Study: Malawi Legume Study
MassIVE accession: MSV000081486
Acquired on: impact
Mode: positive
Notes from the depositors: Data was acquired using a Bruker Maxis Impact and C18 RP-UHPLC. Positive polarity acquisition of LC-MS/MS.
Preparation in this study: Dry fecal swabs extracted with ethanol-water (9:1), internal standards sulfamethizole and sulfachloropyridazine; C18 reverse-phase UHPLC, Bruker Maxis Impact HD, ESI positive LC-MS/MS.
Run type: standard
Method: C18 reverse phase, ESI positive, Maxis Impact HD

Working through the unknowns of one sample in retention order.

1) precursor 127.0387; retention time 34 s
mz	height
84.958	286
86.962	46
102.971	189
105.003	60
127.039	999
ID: Tentative composition C6H7O3+.

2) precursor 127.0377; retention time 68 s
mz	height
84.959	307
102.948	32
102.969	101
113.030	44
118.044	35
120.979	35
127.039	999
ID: Reads as inorganic or metal-containing ion.

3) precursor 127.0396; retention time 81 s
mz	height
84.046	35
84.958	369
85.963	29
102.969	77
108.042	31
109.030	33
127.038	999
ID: Tentative composition C6H7O3+. A better scan would help confirm this.

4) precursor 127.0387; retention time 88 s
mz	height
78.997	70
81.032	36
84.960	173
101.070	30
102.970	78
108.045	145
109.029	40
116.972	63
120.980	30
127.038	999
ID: Losses from the precursor: H2O to 109.029, CH2O2 to 81.032. Tentative composition C6H7O3+.

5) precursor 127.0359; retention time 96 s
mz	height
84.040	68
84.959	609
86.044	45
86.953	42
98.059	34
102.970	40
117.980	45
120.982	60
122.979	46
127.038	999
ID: Reads as inorganic or metal-containing ion. A better scan would help confirm this.

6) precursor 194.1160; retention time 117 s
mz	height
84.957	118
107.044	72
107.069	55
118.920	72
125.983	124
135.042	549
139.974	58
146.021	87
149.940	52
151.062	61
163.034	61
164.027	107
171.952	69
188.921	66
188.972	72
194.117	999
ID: Losses from the precursor: C3H9N to 135.042. Tentative composition C11H16NO2+. A better scan would help confirm this.

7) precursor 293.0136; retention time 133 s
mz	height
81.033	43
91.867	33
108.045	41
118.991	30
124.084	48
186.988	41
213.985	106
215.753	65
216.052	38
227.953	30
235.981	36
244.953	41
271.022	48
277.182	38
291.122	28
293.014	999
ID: Tentative composition C9H10N4NaO2S2+. A better scan would help confirm this.

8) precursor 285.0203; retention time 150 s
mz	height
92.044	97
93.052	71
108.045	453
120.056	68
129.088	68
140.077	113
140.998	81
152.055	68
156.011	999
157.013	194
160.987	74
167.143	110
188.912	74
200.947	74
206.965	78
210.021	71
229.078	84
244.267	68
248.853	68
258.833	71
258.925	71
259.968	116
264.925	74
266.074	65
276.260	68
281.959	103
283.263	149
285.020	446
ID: Fragment formulas: 156.011 C6H6NO2S+, 108.045 C6H6NO+. Tentatively Sulfachloropyridazine, Nc1ccc(S(=O)(=O)Nc2ccc(Cl)nn2)cc1 (C10H9ClN4O2S, [M+H]+). Class: Benzene and substituted derivatives.
Candidates for C10H9ClN4O2S [M+H]+, with the chance of each: 0.56 Sulfachloropyridazine, Nc1ccc(S(=O)(=O)Nc2ccc(Cl)nn2)cc1; 0.37 Sulfaclozine, Nc1ccc(S(=O)(=O)Nc2cncc(Cl)n2)cc1; 0.07 other

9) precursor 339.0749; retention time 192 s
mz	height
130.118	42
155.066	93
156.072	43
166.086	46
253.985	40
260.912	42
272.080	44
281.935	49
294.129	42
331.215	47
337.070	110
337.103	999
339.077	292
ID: Tentative composition C13H15N4O5S+. A better scan would help confirm this. Much of the strong signal is not assigned to this ion.

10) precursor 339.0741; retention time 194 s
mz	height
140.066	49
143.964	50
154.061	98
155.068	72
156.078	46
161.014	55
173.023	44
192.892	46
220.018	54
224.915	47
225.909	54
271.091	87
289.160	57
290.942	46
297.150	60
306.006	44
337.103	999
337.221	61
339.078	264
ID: Tentative composition C13H15N4O5S+. A better scan would help confirm this. Much of the strong signal is not assigned to this ion.

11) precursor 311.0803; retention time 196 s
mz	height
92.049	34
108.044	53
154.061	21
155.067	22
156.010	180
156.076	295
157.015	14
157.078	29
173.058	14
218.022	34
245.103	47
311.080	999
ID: Fragments: 156.076 C6H10N3O2+, 108.044 C6H6NO+. [M+H]+ of C12H14N4O4S, probably Sulfadimethoxine, COc1cc(NS(=O)(=O)c2ccc(N)cc2)nc(OC)n1. Class: Benzene and substituted derivatives.
Candidates for C12H14N4O4S [M+H]+, with the chance of each: 0.79 Sulfadimethoxine, COc1cc(NS(=O)(=O)c2ccc(N)cc2)nc(OC)n1; 0.09 sulphamoprine, COc1cc(OC)nc(NS(=O)(=O)c2ccc(N)cc2)n1; 0.05 Sulfadoxine, COc1ncnc(NS(=O)(=O)c2ccc(N)cc2)c1OC; 0.07 other

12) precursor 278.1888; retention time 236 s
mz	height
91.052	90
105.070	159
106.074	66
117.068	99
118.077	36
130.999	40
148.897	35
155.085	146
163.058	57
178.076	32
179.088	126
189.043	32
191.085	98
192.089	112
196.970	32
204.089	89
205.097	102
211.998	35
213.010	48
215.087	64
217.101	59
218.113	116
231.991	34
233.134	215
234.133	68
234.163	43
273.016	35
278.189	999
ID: Tentative composition C20H24N+.

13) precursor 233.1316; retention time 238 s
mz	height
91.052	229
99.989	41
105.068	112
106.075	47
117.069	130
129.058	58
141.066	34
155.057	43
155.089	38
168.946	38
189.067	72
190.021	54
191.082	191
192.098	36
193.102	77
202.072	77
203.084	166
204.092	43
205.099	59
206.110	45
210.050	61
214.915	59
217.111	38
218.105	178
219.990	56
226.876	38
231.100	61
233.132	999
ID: Losses from the precursor: C2H4 to 205.099. Composition C18H17+; not identified further. A better scan would help confirm this.

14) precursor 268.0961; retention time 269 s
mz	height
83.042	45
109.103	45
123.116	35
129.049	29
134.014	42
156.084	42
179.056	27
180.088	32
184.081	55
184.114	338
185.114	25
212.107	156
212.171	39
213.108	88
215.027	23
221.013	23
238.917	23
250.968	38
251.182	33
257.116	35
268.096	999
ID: Fragment formulas: 212.107 C14H14NO+, 184.114 C13H14N+. Tentatively Coumarin 343, O=C(O)c1cc2cc3c4c(c2oc1=O)CCCN4CCC3 (C16H15NO4, [M+H-H2O]+).
Candidates for C16H15NO4 [M+H-H2O]+, with the chance of each: 0.55 Coumarin 343, O=C(O)c1cc2cc3c4c(c2oc1=O)CCCN4CCC3; 0.45 other

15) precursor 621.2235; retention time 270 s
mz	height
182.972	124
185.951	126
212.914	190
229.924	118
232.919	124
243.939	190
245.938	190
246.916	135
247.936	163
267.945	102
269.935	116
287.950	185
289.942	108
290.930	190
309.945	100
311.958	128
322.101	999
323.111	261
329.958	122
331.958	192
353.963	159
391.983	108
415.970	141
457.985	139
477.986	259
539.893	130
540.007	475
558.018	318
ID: Tentative composition C34H34N2NaO8+. A better scan would help confirm this. Much of the strong signal is not assigned to this ion.

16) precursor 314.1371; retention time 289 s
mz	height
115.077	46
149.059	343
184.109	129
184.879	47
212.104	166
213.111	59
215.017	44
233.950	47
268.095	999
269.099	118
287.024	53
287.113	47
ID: Losses from the precursor: C2H6O to 268.095. Fragment formulas: 268.095 C16H14NO3+, 149.059 C9H9O2+. [M+H]+ of C18H19NO4, probably Coumarin 314, CCOC(=O)c1cc2cc3c4c(c2oc1=O)CCCN4CCC3. Class: Coumarins and derivatives.
Candidates for C18H19NO4 [M+H]+, with the chance of each: 0.88 Coumarin 314, CCOC(=O)c1cc2cc3c4c(c2oc1=O)CCCN4CCC3; 0.12 other

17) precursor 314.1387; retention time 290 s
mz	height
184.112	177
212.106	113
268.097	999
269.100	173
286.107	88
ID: Losses from the precursor: C2H6O to 268.097. Assigned ions: 286.107 C16H16NO4+, 268.097 C16H14NO3+, 212.106 C14H14NO+, 184.112 C13H14N+. [M+H]+ of C18H19NO4, probably Coumarin 314, CCOC(=O)c1cc2cc3c4c(c2oc1=O)CCCN4CCC3. Class: Coumarins and derivatives.
Candidates for C18H19NO4 [M+H]+, with the chance of each: 0.89 Coumarin 314, CCOC(=O)c1cc2cc3c4c(c2oc1=O)CCCN4CCC3; 0.11 other

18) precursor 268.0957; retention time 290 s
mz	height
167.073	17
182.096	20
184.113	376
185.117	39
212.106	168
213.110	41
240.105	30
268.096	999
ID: Composition C16H14NO3+; not identified further. A better scan would help confirm this.
Candidates for C16H15NO4 [M+H-H2O]+, with the chance of each: 0.30 Coumarin 343, O=C(O)c1cc2cc3c4c(c2oc1=O)CCCN4CCC3; 0.70 other

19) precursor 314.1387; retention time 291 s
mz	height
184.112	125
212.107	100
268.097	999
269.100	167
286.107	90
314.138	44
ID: Losses from the precursor: C2H6O to 268.097. Peaks explained: 286.107 C16H16NO4+, 268.097 C16H14NO3+, 212.107 C14H14NO+, 184.112 C13H14N+. [M+H]+ of C18H19NO4, probably Coumarin 314, CCOC(=O)c1cc2cc3c4c(c2oc1=O)CCCN4CCC3. Class: Coumarins and derivatives.
Candidates for C18H19NO4 [M+H]+, with the chance of each: 0.90 Coumarin 314, CCOC(=O)c1cc2cc3c4c(c2oc1=O)CCCN4CCC3; 0.10 other
